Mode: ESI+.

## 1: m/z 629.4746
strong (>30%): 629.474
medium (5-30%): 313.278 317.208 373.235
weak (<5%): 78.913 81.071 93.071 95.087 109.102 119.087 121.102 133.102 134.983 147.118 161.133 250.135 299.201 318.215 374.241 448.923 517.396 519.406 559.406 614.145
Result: Tentative composition C37H66NaO6+. RT 392 s.
Assigned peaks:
- 629.474 C37H66NaO6+ (precursor)
- 519.406 C32H55O5+
- 373.235 C21H34NaO4+
- 317.208 C18H30NaO3+
- 299.201 C20H27O2+
- 161.133 C12H17+
- 147.118 C11H15+
- 133.102 C10H13+
- 109.102 C8H13+
- 93.071 C7H9+
- 81.071 C6H9+

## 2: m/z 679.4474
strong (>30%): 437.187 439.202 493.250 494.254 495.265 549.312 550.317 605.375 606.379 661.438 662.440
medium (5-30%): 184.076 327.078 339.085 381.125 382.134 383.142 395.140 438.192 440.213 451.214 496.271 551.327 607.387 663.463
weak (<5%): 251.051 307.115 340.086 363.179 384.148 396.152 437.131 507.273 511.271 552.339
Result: Tentative composition C42H64O5P+. This scan alone may not settle the call. RT 394 s.
Assigned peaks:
- 661.438 C42H62O4P+
- 605.375 C38H54O4P+
- 551.327 C34H48O4P+
- 549.312 C34H46O4P+
- 495.265 C30H40O4P+
- 493.250 C30H38O4P+
- 437.187 C26H30O4P+
- 395.140 C23H24O4P+
- 383.142 C22H24O4P+
- 381.125 C22H22O4P+
- 327.078 C18H16O4P+

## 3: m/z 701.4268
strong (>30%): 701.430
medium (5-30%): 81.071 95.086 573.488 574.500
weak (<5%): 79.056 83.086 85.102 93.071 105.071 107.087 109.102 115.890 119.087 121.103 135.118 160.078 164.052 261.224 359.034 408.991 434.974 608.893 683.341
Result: Fragments with one fitting formula: 109.102 C8H13+, 95.086 C7H11+. RT 395 s.

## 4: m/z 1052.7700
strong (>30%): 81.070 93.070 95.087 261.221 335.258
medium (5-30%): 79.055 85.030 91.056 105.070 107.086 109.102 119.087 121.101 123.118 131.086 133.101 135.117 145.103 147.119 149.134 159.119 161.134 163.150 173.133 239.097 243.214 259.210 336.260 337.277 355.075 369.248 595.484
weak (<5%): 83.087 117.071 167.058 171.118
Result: Fragments with one fitting formula: 173.133 C13H17+, 135.117 C10H15+, 133.101 C10H13+, 131.086 C10H11+, 109.102 C8H13+, 107.086 C8H11+, 105.070 C8H9+, 93.070 C7H9+, 81.070 C6H9+, 79.055 C6H7+. RT 395 s.

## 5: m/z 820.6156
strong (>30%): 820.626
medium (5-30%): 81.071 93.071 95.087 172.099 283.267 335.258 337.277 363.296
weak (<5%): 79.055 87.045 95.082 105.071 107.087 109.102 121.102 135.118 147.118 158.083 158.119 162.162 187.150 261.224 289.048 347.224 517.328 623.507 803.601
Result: Fragments with one fitting formula: 109.102 C8H13+, 87.045 C4H7O2+. RT 395 s.

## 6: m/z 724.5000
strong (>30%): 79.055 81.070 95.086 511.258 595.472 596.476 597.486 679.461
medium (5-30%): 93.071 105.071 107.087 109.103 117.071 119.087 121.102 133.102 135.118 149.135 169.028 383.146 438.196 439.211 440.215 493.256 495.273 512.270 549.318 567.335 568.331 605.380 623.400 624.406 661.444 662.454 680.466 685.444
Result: Fragments with one fitting formula: 95.086 C7H11+, 81.070 C6H9+. RT 396 s.

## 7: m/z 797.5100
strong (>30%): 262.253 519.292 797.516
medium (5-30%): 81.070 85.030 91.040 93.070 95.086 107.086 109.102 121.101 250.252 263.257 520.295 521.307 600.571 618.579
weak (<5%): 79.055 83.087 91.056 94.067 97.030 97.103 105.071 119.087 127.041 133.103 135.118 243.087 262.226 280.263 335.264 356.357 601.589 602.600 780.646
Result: Fragments with one fitting formula: 109.102 C8H13+, 107.086 C8H11+, 95.086 C7H11+, 93.070 C7H9+, 81.070 C6H9+. RT 396 s.

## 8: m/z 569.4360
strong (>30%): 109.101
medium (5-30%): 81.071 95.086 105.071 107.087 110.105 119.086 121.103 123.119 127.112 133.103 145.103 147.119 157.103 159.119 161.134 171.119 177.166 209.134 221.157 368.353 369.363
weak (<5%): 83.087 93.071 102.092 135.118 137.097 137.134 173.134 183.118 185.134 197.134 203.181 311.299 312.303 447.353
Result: Fragments with one fitting formula: 119.086 C9H11+, 109.101 C8H13+, 95.086 C7H11+. RT 398 s.

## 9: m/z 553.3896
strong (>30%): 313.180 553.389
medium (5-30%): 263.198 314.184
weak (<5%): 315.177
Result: C30H58NaO5S+; most likely C30H58O5S as [M+Na]+. No structure assigned. RT 398 s.
Possible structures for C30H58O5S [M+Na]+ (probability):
- Didodecyl 3,3'-sulphinylbispropionate, CCCCCCCCCCCCOC(=O)CC[S+]([O-])CCC(=O)OCCCCCCCCCCCC: 0.37
- something else: 0.63
Assigned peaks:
- 553.389 C30H58NaO5S+ (precursor)
- 313.180 C15H30NaO3S+
- 263.198 C15H28NaO2+

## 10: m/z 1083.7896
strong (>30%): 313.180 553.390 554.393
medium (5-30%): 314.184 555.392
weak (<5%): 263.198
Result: Tentative composition C60H116NaO10S2+. Another ion of the same compound would help confirm this. Some main peaks are unassigned, so the spectrum may be mixed. RT 399 s.

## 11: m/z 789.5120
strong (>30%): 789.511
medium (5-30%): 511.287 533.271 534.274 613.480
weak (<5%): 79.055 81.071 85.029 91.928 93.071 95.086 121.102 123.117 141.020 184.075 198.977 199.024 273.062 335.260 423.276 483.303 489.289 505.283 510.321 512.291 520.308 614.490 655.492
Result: Neutral losses: C6H8O6 to 613.480. Fragments with one fitting formula: 95.086 C7H11+. RT 400 s.

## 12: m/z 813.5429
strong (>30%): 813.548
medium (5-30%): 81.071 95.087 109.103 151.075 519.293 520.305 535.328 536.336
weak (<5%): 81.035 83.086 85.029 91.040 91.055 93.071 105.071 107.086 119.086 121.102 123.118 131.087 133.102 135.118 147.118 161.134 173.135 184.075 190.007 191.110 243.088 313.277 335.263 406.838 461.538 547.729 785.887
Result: Fragments with one fitting formula: 161.134 C12H17+, 147.118 C11H15+, 133.102 C10H13+, 119.086 C9H11+, 107.086 C8H11+, 85.029 C4H5O2+, 83.086 C6H11+. RT 400 s.

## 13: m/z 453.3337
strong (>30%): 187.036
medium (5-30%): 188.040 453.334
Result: Tentative composition C28H46NaO3+. RT 402 s.
Possible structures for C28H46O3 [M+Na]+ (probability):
- Cc1c(O)cc2c(c1C=O)OC(C)(CCCC(C)CCCC(C)CCCC(C)C)CC2: 0.11
- Cc1cc(O)c(C=O)c2c1OC(C)(CCCC(C)CCCC(C)CCCC(C)C)CC2: 0.10
- CC(=O)c1c(O)ccc2c1OC(C)(CCCC(C)CCCC(C)CCCC(C)C)CC2: 0.06
- CC(=O)c1cc2c(cc1O)OC(C)(CCCC(C)CCCC(C)CCCC(C)C)CC2: 0.04
- something else: 0.69
Assigned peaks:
- 453.334 C28H46NaO3+ (precursor)
- 187.036 C9H8NaO3+

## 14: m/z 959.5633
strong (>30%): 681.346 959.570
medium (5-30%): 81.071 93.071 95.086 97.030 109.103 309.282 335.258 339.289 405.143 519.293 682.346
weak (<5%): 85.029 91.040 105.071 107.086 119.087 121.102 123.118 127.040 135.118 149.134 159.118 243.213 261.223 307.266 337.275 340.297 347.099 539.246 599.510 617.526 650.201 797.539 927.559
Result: Fragments with one fitting formula: 123.118 C9H15+, 107.086 C8H11+, 95.086 C7H11+. RT 405 s.

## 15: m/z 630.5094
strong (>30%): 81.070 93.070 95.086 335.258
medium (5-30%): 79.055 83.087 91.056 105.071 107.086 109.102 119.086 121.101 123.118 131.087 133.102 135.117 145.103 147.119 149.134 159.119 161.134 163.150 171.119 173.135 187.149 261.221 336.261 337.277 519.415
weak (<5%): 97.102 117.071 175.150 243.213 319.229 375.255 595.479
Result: Tentative composition C39H68NO5+. RT 405 s.
Assigned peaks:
- 335.258 C21H35O3+
- 319.229 C20H31O3+
- 261.221 C18H29O+
- 187.149 C14H19+
- 135.117 C10H15+
- 133.102 C10H13+
- 119.086 C9H11+
- 109.102 C8H13+
- 107.086 C8H11+
- 105.071 C8H9+
- 95.086 C7H11+
- 93.070 C7H9+
- 81.070 C6H9+
- 79.055 C6H7+

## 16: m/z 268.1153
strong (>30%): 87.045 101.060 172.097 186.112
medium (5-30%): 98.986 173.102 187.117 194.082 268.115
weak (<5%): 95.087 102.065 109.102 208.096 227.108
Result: C11H19NNaO5+; most likely C11H19NO5 as [M+Na]+. No structure assigned. Class: Carboxylic acids and derivatives. Another ion of the same compound would help confirm this. RT 407 s.
Assigned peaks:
- 268.115 C11H19NNaO5+ (precursor)
- 194.082 C10H12NO3+
- 186.112 C9H16NO3+
- 172.097 C8H14NO3+
- 101.060 C5H9O2+
- 95.087 C7H11+
- 87.045 C4H7O2+

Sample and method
Organism: Zea mays
MS platform: Q-Exactive
Sample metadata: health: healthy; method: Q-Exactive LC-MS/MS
Project: 3D-Maize I
Keywords: Maize, Metabolomics, LC-MS/MS
MassIVE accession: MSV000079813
